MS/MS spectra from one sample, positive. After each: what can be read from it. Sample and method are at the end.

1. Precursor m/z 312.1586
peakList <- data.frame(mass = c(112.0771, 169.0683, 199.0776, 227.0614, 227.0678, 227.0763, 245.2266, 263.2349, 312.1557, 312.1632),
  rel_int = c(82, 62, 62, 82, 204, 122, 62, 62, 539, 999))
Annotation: Tentative composition C19H22NO3+. It comes off at 1.1 min.

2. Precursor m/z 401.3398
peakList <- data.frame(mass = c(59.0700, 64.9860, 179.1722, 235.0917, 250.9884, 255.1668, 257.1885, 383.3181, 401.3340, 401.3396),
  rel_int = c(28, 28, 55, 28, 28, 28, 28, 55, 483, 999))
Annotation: Tentative composition C27H45O2+. A better scan would help confirm this. It comes off at 4.7 min.

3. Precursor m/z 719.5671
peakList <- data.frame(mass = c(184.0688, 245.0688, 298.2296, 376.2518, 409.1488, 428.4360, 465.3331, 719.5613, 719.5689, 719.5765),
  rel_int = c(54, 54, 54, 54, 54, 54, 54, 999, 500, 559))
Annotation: Tentative composition C39H80N2O7P+. A better scan would help confirm this. It comes off at 6.9 min.

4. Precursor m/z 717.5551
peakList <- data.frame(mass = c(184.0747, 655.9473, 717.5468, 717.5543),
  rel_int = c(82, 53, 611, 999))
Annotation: Tentatively the lipid SM 34:2;O3 (C39H77N2O7P, [M+H]+). A better scan would help confirm this. (p = 0.70). It comes off at 7.2 min.

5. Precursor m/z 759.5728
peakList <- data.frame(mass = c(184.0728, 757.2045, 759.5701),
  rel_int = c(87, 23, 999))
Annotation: Probably PC 34:2, C42H80NO8P, as [M+H]+. The selected precursor is its M+1 isotope peak. (p = 0.75). It comes off at 9.4 min.

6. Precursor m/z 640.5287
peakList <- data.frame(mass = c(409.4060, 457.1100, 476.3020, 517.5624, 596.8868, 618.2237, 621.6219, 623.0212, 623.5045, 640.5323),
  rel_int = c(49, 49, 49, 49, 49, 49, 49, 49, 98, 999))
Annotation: Reads as inorganic or metal-containing ion. (p = 0.65). It comes off at 10.3 min.

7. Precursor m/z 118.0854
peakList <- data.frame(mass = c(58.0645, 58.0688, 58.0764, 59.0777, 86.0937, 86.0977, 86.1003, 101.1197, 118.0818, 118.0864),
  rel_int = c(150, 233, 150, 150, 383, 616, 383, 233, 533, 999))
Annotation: Tentative composition C5H12NO2+. A better scan would help confirm this. It comes off at 11.2 min.

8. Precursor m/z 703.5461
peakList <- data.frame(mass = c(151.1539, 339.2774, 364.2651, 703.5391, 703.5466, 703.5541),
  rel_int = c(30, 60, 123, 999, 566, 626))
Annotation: Tentative composition C39H77NO7P+. The selected precursor is its M+1 isotope peak. (p = 0.61). It comes off at 12.4 min.

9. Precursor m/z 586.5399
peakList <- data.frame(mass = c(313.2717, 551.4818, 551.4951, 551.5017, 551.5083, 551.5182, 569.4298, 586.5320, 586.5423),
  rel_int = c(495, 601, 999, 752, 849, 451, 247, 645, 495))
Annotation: Tentative composition C35H72NO5+. A better scan would help confirm this. It comes off at 13.7 min.

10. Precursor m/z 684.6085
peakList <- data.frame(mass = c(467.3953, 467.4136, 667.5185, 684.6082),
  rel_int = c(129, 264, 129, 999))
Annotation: Tentative composition C41H82NO6+. A better scan would help confirm this. (p = 0.80). It comes off at 14.9 min.

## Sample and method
Organism: Homo sapiens
Preparation in this study: Plasma lipid extraction; UPLC (ACQUITY H-Class) coupled to TripleTOF 5600 mass spectrometer.
Sample metadata: clinical group: cervical intraepithelial neoplasia grade 2/3; material: plasma
Study: Comparable plasma lipid changes in patients with high-grade cervical intraepithelial neoplasia and patients with cervical cancer
Accession: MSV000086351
